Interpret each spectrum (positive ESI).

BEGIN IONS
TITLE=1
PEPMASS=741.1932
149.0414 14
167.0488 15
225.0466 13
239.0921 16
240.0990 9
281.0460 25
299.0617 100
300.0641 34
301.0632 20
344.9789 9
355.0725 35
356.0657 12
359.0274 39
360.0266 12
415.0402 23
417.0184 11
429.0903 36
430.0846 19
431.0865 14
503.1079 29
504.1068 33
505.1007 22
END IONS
Reads as siloxane background ion. This scan alone may not settle the call. Estimated probability 0.93. RT = 384 s

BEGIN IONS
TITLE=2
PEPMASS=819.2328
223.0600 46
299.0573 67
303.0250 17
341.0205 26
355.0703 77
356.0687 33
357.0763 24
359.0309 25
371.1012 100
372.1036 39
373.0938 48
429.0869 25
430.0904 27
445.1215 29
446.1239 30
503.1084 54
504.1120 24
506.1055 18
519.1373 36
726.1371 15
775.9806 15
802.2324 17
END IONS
Reads as siloxane background ion. This scan alone may not settle the call. Estimated probability 0.93. RT = 384 s

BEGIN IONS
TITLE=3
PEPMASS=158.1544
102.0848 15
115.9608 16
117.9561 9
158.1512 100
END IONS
Reads as inorganic or metal-containing ion. This scan alone may not settle the call. Estimated probability 0.76. RT = 392 s

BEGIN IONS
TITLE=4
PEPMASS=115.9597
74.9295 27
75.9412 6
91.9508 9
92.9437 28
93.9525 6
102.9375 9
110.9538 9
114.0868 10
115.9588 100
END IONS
Reads as inorganic or metal-containing ion. Estimated probability 0.80. RT = 402 s

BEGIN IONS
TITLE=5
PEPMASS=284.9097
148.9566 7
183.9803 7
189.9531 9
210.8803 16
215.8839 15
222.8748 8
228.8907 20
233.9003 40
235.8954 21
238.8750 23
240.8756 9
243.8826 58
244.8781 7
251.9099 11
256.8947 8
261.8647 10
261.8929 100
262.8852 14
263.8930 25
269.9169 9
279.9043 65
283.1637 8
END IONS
Reads as inorganic or metal-containing ion. This scan alone may not settle the call. Estimated probability 0.74. RT = 402 s

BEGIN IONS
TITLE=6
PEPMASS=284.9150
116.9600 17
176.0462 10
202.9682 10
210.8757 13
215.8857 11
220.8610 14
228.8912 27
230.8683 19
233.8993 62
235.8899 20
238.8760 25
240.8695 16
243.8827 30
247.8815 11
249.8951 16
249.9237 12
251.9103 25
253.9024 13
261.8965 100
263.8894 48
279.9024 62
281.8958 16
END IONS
Reads as inorganic or metal-containing ion. Estimated probability 0.80. RT = 403 s

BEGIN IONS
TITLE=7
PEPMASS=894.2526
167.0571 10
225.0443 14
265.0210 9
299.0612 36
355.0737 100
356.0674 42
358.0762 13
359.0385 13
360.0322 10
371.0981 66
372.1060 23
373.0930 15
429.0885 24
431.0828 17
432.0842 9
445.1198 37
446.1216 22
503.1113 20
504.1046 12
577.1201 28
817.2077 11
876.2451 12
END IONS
Reads as siloxane background ion. This scan alone may not settle the call. Estimated probability 0.93. RT = 408 s

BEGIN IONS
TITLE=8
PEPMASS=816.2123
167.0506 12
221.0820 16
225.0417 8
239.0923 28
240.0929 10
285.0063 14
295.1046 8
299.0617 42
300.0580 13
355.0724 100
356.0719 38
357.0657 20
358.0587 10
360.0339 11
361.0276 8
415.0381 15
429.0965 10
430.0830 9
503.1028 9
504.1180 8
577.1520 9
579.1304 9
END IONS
Reads as siloxane background ion. Estimated probability 0.95. RT = 409 s

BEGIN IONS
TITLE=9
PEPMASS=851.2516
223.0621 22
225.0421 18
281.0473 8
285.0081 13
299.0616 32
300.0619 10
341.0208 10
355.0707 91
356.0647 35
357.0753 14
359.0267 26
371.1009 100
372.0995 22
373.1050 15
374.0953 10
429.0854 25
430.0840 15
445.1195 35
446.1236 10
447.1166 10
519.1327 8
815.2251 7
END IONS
Reads as siloxane background ion. Estimated probability 0.95. RT = 409 s

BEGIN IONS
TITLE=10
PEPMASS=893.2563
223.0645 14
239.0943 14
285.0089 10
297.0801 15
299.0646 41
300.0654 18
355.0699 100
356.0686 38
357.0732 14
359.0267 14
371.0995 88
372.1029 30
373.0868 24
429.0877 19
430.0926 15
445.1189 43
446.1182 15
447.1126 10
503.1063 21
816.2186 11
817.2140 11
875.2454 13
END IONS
Reads as siloxane background ion. This scan alone may not settle the call. Estimated probability 0.93. RT = 409 s

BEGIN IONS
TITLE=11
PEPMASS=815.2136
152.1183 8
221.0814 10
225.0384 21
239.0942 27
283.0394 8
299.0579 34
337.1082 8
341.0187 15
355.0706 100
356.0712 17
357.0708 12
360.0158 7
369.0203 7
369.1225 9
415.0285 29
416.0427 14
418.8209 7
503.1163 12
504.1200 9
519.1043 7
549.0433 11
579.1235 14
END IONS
Reads as siloxane background ion. This scan alone may not settle the call. Estimated probability 0.93. RT = 410 s

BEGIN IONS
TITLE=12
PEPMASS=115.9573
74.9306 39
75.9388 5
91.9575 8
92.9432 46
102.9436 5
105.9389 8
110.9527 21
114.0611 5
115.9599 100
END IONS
Reads as inorganic or metal-containing ion. Estimated probability 0.80. RT = 421 s

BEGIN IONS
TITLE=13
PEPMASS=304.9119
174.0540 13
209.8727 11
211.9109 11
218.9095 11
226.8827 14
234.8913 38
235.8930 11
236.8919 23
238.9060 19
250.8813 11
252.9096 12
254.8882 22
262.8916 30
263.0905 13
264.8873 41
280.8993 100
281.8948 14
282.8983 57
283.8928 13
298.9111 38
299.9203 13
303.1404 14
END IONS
Mass differences fit 3 H2O to 250.8813, C3H2O3 to 218.9095. RT = 423 s

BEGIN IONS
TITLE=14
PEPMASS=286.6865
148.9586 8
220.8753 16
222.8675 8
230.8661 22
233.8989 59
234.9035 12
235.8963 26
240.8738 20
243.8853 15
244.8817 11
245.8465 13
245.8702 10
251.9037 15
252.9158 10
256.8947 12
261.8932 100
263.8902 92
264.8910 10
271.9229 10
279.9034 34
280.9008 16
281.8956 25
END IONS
Reads as inorganic or metal-containing ion. This scan alone may not settle the call. Estimated probability 0.64. RT = 423 s

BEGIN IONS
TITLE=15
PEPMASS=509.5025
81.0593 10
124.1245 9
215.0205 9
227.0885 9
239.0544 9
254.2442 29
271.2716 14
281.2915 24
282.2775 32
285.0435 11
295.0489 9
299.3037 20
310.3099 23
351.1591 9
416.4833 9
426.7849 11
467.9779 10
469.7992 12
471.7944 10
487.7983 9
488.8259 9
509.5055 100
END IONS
Composition C32H65N2O2+; not identified further. This scan alone may not settle the call. RT = 423 s

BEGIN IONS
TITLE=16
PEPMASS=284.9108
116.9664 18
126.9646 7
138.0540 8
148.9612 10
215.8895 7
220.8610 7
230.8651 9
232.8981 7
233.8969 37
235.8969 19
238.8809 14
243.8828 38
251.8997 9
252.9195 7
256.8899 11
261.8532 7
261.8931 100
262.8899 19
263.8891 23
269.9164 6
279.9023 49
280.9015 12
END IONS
Reads as inorganic or metal-containing ion. This scan alone may not settle the call. Estimated probability 0.70. RT = 424 s

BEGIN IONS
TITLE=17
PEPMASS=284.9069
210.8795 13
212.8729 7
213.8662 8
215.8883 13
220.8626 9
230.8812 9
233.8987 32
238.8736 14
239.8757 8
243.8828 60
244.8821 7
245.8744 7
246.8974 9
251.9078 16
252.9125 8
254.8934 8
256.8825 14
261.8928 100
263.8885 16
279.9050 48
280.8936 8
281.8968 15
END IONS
Reads as inorganic or metal-containing ion. Estimated probability 0.80. RT = 428 s

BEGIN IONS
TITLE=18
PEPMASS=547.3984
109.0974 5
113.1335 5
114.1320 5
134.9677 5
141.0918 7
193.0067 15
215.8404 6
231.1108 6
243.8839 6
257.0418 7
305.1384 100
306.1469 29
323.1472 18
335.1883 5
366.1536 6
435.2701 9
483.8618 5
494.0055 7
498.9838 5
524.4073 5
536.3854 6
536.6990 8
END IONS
C33H55O6+; most likely C33H54O6 as [M+H]+. No structure assigned. Class: Benzene and substituted derivatives. Estimated probability 0.85. RT = 432 s.
Annotated peaks: m/z 113.1335 C8H17+ | m/z 141.0918 C8H13O2+ | m/z 305.1384 C17H21O5+ | m/z 323.1472 C17H23O6+ | m/z 435.2701 C25H39O6+
Structure candidates for C33H54O6 [M+H]+, most likely first: Tris(2-ethylhexyl)trimellitate, CCCCC(CC)COC(=O)c1ccc(C(=O)OCC(CC)CCCC)c(C(=O)OCC(CC)CCCC)c1 (30%) | trioctyl benzene-1,2,4-tricarboxylate, CCCCCCCCOC(=O)c1ccc(C(=O)OCCCCCCCC)c(C(=O)OCCCCCCCC)c1 (16%) | tris(2-methylheptyl) benzene-1,2,4-tricarboxylate, CCCCCC(C)COC(=O)c1ccc(C(=O)OCC(C)CCCCC)c(C(=O)OCC(C)CCCCC)c1 (14%) | something else (40%)

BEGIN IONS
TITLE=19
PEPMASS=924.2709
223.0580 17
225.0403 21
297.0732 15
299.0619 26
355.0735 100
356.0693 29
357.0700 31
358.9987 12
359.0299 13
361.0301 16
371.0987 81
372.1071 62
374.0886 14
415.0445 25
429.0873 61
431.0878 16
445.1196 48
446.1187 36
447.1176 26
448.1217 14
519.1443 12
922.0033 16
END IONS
Reads as siloxane background ion. Estimated probability 0.95. RT = 437 s

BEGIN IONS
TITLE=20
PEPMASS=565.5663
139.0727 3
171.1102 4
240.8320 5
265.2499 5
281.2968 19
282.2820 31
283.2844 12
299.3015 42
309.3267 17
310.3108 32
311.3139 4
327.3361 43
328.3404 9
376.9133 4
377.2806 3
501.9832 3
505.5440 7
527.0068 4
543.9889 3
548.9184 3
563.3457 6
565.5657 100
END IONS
[M+H]+ of C36H72N2O2; a weak lead is N-[2-(hexadecanoylamino)ethyl]octadecanamide, CCCCCCCCCCCCCCCCCC(=O)NCCNC(=O)CCCCCCCCCCCCCCC or something close to it. Estimated probability 0.68. RT = 438 s.
Annotated peaks: m/z 171.1102 C8H15N2O2+ | m/z 265.2499 C18H33O+ | m/z 281.2968 C18H37N2+ | m/z 299.3015 C18H39N2O+ | m/z 309.3267 C20H41N2+ | m/z 310.3108 C20H40NO+ | m/z 327.3361 C20H43N2O+ | m/z 505.5440 C34H69N2+ | m/z 565.5657 precursor
Structure candidates for C36H72N2O2 [M+H]+, most likely first: N-[2-(hexadecanoylamino)ethyl]octadecanamide, CCCCCCCCCCCCCCCCCC(=O)NCCNC(=O)CCCCCCCCCCCCCCC (68%) | something else (32%)

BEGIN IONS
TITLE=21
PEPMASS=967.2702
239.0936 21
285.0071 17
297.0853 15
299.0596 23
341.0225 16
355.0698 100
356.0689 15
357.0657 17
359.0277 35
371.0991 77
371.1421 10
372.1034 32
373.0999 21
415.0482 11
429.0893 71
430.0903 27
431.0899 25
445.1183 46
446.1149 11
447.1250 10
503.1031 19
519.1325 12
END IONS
Reads as siloxane background ion. Estimated probability 0.95. RT = 438 s

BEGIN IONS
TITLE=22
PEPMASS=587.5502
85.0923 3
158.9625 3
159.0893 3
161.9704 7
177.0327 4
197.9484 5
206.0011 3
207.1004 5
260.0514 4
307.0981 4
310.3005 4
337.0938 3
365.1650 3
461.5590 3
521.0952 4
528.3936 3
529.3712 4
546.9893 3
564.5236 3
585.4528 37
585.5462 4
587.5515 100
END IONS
Composition C36H72N2NaO2+; not identified further. This ion alone may not settle the call. RT = 443 s

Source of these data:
Instrument: maXis
This injection: run type: blank
Study: DrugMetabolism
